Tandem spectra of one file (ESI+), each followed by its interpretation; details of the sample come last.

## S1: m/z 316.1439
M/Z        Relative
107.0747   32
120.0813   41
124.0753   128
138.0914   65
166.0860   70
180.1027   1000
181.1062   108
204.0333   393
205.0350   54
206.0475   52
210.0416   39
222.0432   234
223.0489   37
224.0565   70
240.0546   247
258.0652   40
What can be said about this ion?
Probably not a sample metabolite as such: calcium adduct ion, CaC13H26NO5+. Elutes at 346 s.

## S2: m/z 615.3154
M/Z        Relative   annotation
146.0588   45
180.1033   90         C10H14NO2+
190.0839   32
202.0839   547        C10H13NNaO2+
203.0881   66
281.1606   43
303.1700   52         C17H23N2O3+
313.1522   1000
314.1562   182
325.1523   423
326.1521   68         C21H21NNaO+
329.1139   32
367.1607   45         C14H24N4NaO6+
490.2319   86         C26H33N3NaO5+
491.2370   40
615.3151   329        C33H44N4NaO6+ (precursor)
What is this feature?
[M+Na]+ of C33H44N4O6, probably Urobilinogen, CCC1=C(C)C(Cc2[nH]c(Cc3[nH]c(CC4NC(=O)C(C)=C4CC)c(C)c3CCC(=O)O)c(CCC(=O)O)c2C)NC1=O. Elutes at 346 s.
Possible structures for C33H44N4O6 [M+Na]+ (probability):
  Urobilinogen, CCC1=C(C)C(Cc2[nH]c(Cc3[nH]c(CC4NC(=O)C(C)=C4CC)c(C)c3CCC(=O)O)c(CCC(=O)O)c2C)NC1=O 0.71
  CCC1=C(C)C(Cc2[nH]c(Cc3[nH]c(CC4NC(=O)C(CC)=C4C)c(C)c3CCC(=O)O)c(CCC(=O)O)c2C)NC1=O 0.08
  other 0.21

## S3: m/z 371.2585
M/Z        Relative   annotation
85.0290    627        C4H5O2+
95.0865    97         C7H11+
105.0706   114        C8H9+
107.0857   163        C8H11+
109.1020   120        C8H13+
119.0865   121        C9H11+
121.1002   135
133.1020   192        C10H13+
135.1171   141        C10H15+
144.1020   122
145.1009   267        C11H13+
147.1174   286        C11H15+
157.1016   105        C12H13+
159.1171   217        C12H15+
161.1335   143        C12H17+
171.1177   87         C13H15+
173.1332   109        C13H17+
185.1328   143        C14H17+
187.1476   79         C14H19+
199.1475   285
201.1641   112        C15H21+
211.1492   100        C16H19+
213.1641   261        C16H21+
215.1785   88
227.1803   186        C17H23+
241.1943   130
247.1697   100        C16H23O2+
259.1689   92         C17H23O2+
261.1843   170
268.2624   215
285.2225   105        C20H29O+
313.2346   132
319.2465   84
337.2517   189
355.2626   1000
356.2668   95
What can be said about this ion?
Ion formula C24H35O3+; adduct and structure open. Elutes at 369 s.

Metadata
Organism: Acinonyx jubatus
Instrument: maXis
Health: healthy
Material: feces
Treatment: original diet (Special Beef)
Method: C18 positive ESI maXis
Study: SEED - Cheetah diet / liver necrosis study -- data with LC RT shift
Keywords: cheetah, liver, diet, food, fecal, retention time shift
